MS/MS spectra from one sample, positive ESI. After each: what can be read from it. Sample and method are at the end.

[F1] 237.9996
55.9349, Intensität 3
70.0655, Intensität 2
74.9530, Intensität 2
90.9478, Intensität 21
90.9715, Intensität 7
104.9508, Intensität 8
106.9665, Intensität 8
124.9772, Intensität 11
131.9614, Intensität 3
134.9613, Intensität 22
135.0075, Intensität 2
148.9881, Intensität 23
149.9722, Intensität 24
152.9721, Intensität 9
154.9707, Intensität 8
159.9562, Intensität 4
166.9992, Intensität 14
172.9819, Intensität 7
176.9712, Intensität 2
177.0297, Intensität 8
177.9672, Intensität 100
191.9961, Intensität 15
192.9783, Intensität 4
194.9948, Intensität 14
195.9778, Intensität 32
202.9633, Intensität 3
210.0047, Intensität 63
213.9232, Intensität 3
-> Reads as inorganic or metal-containing ion. Confidence 0.80. Eluted at 0.2 min.

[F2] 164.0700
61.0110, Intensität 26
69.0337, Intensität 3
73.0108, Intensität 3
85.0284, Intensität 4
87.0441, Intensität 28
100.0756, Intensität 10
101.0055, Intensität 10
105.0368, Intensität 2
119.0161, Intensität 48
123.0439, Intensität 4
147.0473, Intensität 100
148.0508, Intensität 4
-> Best ion formula, uncertain: C9H10NO2+. A better scan would help confirm this. Eluted at 0.4 min.

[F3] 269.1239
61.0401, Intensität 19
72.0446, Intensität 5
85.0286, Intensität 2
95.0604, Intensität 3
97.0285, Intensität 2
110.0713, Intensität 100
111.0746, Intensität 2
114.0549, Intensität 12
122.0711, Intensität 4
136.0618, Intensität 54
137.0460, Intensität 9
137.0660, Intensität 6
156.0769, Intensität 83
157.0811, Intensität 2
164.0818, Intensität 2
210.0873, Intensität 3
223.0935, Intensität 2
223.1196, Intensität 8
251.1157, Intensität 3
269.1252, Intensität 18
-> [M+H]+ of C11H16N4O4; best candidate, uncertain: N-Acetyl-L-carnosine, CC(=O)NCCC(=O)NC(Cc1cnc[nH]1)C(=O)O. Confidence 0.57. Eluted at 0.3 min.
Structure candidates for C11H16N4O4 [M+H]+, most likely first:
- N-Acetyl-L-carnosine, CC(=O)NCCC(=O)NC(Cc1cnc[nH]1)C(=O)O 0.57
- none of these 0.43
Assigned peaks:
- 72.0446 C3H6NO+
- 110.0713 C5H8N3+
- 114.0549 C5H8NO2+
- 137.0460 C5H5N4O+
- 156.0769 C6H10N3O2+
- 223.1196 C10H15N4O2+ (loss of CH2O2)
- 269.1252 precursor

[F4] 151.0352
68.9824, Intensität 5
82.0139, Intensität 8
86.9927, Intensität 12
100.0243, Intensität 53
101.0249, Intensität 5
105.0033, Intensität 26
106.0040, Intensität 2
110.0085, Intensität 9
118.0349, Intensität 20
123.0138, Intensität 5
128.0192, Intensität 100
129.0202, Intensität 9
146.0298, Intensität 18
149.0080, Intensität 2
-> Probably not a sample metabolite as such: magnesium adduct ion, MgC5H7N2O2+. Confidence 0.79. Eluted at 0.2 min.

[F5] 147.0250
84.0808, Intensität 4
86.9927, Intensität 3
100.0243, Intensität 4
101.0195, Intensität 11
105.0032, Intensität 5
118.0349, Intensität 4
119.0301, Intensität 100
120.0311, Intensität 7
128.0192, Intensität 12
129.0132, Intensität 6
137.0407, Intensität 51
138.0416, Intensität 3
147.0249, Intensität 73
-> Probably not a sample metabolite as such: magnesium adduct ion, MgC2H7N2O4+. Confidence 0.55. Eluted at 0.2 min.

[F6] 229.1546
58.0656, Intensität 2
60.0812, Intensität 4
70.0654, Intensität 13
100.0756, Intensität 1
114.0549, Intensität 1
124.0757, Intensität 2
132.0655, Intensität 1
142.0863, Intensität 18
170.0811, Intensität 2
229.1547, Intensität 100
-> [M]+ of C11H21N2O3, probably Tmap, CC(C(=O)N1CCCC1C(=O)[O-])[N+](C)(C)C. Likely class: Carboxylic acids and derivatives. Confidence 0.71. Eluted at 0.4 min.
Structure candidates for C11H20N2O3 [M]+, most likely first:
- Tmap, CC(C(=O)N1CCCC1C(=O)[O-])[N+](C)(C)C 0.71
- none of these 0.29
Assigned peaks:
- 58.0656 C3H8N+
- 60.0812 C3H10N+ protonated trimethylamine
- 70.0654 C4H8N+ pyrrolinium (proline/pyrrolidine immonium)
- 114.0549 C5H8NO2+
- 124.0757 C7H10NO+
- 132.0655 C5H10NO3+ (loss of C6H11N)
- 142.0863 C7H12NO2+ (loss of C4H9NO)
- 170.0811 C8H12NO3+ (loss of C3H9N)
- 229.1547 precursor

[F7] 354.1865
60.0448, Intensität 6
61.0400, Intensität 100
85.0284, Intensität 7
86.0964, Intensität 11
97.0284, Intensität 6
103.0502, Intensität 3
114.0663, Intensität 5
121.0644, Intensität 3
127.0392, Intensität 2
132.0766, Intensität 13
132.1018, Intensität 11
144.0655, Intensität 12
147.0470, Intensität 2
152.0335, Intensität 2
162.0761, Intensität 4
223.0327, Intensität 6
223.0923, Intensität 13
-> Fragments with one fitting formula: 144.0655 C6H10NO3+, 132.1018 C6H14NO2+, 97.0284 C5H5O2+, 86.0964 C5H12N+, 85.0284 C4H5O2+, 60.0448 C2H6NO+. Formula candidates: C13H28N3O8+ 0.48. Eluted at 0.4 min.

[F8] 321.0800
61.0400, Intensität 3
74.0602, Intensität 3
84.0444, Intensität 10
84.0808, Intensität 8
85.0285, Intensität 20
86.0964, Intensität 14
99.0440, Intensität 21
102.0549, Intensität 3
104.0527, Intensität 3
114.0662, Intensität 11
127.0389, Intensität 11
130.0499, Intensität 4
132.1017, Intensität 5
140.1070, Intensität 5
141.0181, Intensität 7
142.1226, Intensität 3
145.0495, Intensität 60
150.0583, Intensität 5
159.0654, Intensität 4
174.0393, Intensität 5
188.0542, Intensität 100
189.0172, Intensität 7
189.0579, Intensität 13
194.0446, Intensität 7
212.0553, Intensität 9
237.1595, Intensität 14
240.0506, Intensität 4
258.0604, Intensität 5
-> Fragments with one fitting formula: 127.0389 C6H7O3+, 114.0662 C4H8N3O+, 99.0440 C5H7O2+, 86.0964 C5H12N+, 85.0285 C4H5O2+, 84.0808 C5H10N+, 84.0444 C4H6NO+. Formula candidates: C11H12F3N4O4+ 0.08. Eluted at 0.4 min.

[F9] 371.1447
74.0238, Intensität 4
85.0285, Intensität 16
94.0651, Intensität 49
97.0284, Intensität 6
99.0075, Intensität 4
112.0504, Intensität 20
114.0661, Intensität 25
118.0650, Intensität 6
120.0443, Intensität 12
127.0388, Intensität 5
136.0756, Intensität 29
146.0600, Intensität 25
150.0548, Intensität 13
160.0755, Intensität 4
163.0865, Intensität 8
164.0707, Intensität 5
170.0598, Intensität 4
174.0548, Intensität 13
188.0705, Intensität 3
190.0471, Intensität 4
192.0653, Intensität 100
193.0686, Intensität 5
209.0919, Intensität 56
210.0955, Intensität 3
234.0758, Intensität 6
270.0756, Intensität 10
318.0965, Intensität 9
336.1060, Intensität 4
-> [M+H]+ of C16H22N2O8; best candidate, uncertain: NC(CC(=O)c1ccccc1NC1OC(CO)C(O)C(O)C1O)C(=O)O. Likely class: Organooxygen compounds. Confidence 0.62. Eluted at 0.4 min.
Structure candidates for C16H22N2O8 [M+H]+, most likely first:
- NC(CC(=O)c1ccccc1NC1OC(CO)C(O)C(O)C1O)C(=O)O 0.62
- none of these 0.38
Assigned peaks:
- 85.0285 C4H5O2+
- 94.0651 C6H8N+
- 97.0284 C5H5O2+
- 118.0650 C8H8N+
- 120.0443 C7H6NO+
- 127.0388 C6H7O3+
- 136.0756 C8H10NO+
- 146.0600 C9H8NO+
- 150.0548 C8H8NO2+
- 163.0865 C9H11N2O+
- 164.0707 C9H10NO2+
- 170.0598 C11H8NO+
- 174.0548 C10H8NO2+
- 192.0653 C10H10NO3+
- 209.0919 C10H13N2O3+
- 234.0758 C12H12NO4+
- 270.0756 C15H12NO4+
- 318.0965 C16H16NO6+ (loss of 2 H2O + NH3)
- 336.1060 C16H18NO7+ (loss of H2O + NH3)

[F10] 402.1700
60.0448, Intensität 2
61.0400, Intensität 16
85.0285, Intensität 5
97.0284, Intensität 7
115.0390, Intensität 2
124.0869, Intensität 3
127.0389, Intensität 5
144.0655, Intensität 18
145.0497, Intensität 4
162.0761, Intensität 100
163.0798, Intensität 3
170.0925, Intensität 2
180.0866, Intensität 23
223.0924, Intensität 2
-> C13H28N3O11+; most likely C13H24N2O11 as [M+NH4]+. No structure assigned. Confidence 0.85. Eluted at 0.3 min.
Structure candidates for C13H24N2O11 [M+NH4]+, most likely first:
- NC(=O)NC1OC(CO)C(OC2OC(CO)C(O)C(O)C2O)C(O)C1O 0.16
- 1,3-bis[3,4,5-trihydroxy-6-(hydroxymethyl)oxan-2-yl]urea, O=C(NC1OC(CO)C(O)C(O)C1O)NC1OC(CO)C(O)C(O)C1O 0.07
- none of these 0.77
Assigned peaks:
- 85.0285 C4H5O2+
- 97.0284 C5H5O2+
- 127.0389 C6H7O3+
- 144.0655 C6H10NO3+
- 162.0761 C6H12NO4+
- 180.0866 C6H14NO5+

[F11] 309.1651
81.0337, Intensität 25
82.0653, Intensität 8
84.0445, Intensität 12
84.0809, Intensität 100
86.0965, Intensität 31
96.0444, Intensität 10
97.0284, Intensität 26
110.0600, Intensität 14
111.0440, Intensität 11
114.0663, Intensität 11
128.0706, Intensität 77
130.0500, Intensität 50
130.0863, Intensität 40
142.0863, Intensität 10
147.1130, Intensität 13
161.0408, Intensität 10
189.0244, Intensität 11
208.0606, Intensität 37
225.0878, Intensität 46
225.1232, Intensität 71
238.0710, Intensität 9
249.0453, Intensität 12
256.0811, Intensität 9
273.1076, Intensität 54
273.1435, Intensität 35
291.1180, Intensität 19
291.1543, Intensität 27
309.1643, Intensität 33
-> [M+H]+ of C12H24N2O7, probably fructosyl-lysine, NC(CCCCNCC(=O)C(O)C(O)C(O)CO)C(=O)O. Likely class: Carboxylic acids and derivatives. Confidence 0.76. Eluted at 0.3 min.
Structure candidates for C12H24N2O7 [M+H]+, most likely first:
- fructosyl-lysine, NC(CCCCNCC(=O)C(O)C(O)C(O)CO)C(=O)O 0.76
- none of these 0.24
Assigned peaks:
- 81.0337 C5H5O+
- 82.0653 C5H8N+
- 84.0445 C4H6NO+
- 84.0809 C5H10N+
- 86.0965 C5H12N+
- 96.0444 C5H6NO+
- 97.0284 C5H5O2+
- 110.0600 C6H8NO+
- 111.0440 C6H7O2+
- 128.0706 C6H10NO2+
- 130.0500 C5H8NO3+
- 130.0863 C6H12NO2+
- 142.0863 C7H12NO2+
- 147.1130 C6H15N2O2+
- 225.0878 C10H13N2O4+ (loss of C2H12O3)
- 225.1232 C11H17N2O3+ (loss of CH8O4)
- 273.1435 C12H21N2O5+ (loss of 2 H2O)
- 291.1543 C12H23N2O6+ (loss of H2O)
- 309.1643 precursor

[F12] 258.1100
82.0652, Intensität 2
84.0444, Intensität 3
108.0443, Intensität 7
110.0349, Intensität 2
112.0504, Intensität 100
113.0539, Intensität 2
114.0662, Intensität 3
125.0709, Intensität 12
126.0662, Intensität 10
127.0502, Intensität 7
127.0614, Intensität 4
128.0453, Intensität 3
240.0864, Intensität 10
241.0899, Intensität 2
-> Best ion formula, uncertain: C8H21NO6P+. A better scan would help confirm this. Eluted at 0.4 min.

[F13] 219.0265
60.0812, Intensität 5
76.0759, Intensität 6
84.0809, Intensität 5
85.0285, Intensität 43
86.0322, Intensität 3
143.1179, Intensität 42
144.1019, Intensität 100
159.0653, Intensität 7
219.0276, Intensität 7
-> Fragments with one fitting formula: 85.0285 C4H5O2+. Commonly read as 85.0285 (the acylcarnitine marker), though other structures fit. Eluted at 0.3 min.

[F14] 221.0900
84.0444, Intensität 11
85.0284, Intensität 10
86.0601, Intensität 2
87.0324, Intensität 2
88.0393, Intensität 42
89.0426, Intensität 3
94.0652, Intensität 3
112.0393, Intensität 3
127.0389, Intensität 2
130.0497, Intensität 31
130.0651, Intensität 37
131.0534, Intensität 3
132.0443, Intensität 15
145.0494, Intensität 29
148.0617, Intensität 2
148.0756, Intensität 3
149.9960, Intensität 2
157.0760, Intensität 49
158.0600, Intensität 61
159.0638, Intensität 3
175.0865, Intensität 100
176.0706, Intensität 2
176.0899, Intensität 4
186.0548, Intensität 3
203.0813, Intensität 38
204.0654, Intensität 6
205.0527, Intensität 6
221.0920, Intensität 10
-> C11H13N2O3+; most likely C11H12N2O3 as [M+H]+. No structure assigned. Confidence 0.79. Eluted at 0.4 min.
Assigned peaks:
- 84.0444 C4H6NO+
- 85.0284 C4H5O2+
- 88.0393 C3H6NO2+
- 130.0497 C5H8NO3+ (loss of C6H5N)
- 130.0651 C9H8N+ (loss of C2H5NO3)
- 132.0443 C8H6NO+ (loss of C3H7NO2)
- 157.0760 C10H9N2+ (loss of CH2O2 + H2O)
- 158.0600 C10H8NO+ (loss of CH5NO2)
- 175.0865 C10H11N2O+ (loss of CH2O2)
- 203.0813 C11H11N2O2+ (loss of H2O)
- 204.0654 C11H10NO3+ (loss of NH3)
- 221.0920 precursor

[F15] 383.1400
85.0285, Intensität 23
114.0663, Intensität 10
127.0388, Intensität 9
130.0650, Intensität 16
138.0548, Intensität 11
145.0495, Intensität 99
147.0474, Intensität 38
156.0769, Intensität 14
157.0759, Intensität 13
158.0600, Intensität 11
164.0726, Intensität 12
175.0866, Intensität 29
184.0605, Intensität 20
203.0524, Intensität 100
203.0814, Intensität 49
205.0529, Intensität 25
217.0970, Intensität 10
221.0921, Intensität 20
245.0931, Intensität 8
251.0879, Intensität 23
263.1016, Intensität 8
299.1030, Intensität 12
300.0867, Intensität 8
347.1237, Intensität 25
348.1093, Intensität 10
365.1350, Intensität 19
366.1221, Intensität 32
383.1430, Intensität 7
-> Fragments with one fitting formula: 157.0759 C10H9N2+, 138.0548 C7H8NO2+, 130.0650 C9H8N+, 114.0663 C4H8N3O+, 85.0285 C4H5O2+. Commonly read as 130.0650 (indole methylene), though other structures fit. Eluted at 0.4 min.

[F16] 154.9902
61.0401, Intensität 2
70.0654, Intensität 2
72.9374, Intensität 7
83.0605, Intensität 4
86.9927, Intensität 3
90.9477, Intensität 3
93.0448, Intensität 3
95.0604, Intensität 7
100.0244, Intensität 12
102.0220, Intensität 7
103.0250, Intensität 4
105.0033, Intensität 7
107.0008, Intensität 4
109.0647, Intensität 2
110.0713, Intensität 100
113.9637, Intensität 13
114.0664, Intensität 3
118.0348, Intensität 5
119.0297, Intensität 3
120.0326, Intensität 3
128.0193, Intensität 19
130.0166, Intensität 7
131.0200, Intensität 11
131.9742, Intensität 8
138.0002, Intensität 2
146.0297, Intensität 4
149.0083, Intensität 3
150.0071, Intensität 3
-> Reads as inorganic or metal-containing ion. A better scan would help confirm this. Confidence 0.78. Eluted at 0.2 min.

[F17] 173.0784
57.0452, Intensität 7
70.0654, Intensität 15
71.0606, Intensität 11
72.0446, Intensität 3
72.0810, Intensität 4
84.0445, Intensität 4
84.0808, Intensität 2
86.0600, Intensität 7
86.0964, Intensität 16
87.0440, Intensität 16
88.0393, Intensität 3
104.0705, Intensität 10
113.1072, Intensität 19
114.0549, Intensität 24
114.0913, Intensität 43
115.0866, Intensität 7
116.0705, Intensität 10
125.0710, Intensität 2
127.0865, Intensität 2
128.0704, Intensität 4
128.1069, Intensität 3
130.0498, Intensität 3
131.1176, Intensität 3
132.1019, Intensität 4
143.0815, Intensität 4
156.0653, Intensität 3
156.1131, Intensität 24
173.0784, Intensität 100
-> Reads as inorganic or metal-containing ion. A better scan would help confirm this. Confidence 0.78. Eluted at 0.4 min.

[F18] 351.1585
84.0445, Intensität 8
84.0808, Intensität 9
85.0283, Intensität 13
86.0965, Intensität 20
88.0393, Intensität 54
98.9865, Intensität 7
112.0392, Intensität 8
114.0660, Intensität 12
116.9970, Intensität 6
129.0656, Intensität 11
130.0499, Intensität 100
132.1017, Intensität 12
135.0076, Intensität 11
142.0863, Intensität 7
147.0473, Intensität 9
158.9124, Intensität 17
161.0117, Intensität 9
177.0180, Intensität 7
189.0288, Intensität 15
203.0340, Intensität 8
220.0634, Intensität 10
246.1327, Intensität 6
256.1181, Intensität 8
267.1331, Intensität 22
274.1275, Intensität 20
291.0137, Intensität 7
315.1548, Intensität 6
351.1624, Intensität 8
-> Fragments with one fitting formula: 142.0863 C7H12NO2+, 130.0499 C5H8NO3+, 129.0656 C5H9N2O2+, 114.0660 C4H8N3O+, 112.0392 C5H6NO2+, 88.0393 C3H6NO2+, 86.0965 C5H12N+, 85.0283 C4H5O2+, 84.0808 C5H10N+, 84.0445 C4H6NO+. Commonly read as 86.0965 (leucine or isoleucine immonium), though other structures fit. Formula candidates: C14H27N2O6S+ 0.13. Eluted at 0.4 min.

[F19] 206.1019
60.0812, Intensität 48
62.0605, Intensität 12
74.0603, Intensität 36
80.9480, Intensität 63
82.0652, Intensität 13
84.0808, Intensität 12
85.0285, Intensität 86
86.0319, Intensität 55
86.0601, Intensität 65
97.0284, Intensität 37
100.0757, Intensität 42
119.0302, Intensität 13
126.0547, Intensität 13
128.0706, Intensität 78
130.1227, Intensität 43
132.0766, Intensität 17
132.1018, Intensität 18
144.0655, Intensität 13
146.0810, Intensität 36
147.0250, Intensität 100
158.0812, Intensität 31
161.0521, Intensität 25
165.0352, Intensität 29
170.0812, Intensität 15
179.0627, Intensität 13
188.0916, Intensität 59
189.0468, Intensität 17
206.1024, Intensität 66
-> The ion is C8H16NO5+. Confidence 1.00. Eluted at 0.2 min.
Assigned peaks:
- 60.0812 C3H10N+
- 62.0605 C2H8NO+
- 74.0603 C3H8NO+
- 82.0652 C5H8N+
- 84.0808 C5H10N+
- 85.0285 C4H5O2+
- 86.0601 C4H8NO+
- 97.0284 C5H5O2+
- 100.0757 C5H10NO+
- 126.0547 C6H8NO2+ (loss of C2H8O3)
- 128.0706 C6H10NO2+ (loss of C2H6O3)
- 132.1018 C6H14NO2+ (loss of C2H2O3)
- 144.0655 C6H10NO3+ (loss of C2H6O2)
- 146.0810 C6H12NO3+ (loss of C2H4O2)
- 158.0812 C7H12NO3+ (loss of CH4O2)
- 170.0812 C8H12NO3+ (loss of 2 H2O)
- 188.0916 C8H14NO4+ (loss of H2O)
- 206.1024 precursor

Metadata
Source: Homo sapiens
Acquired on: Q Exactive
Preparation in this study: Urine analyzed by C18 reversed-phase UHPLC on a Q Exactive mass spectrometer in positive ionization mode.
Sample: material: urine; clinical group: type 1 diabetes; method: C18 RP-UHPLC positive mode, Q Exactive
Dataset: SEED Grants - - Urine
MassIVE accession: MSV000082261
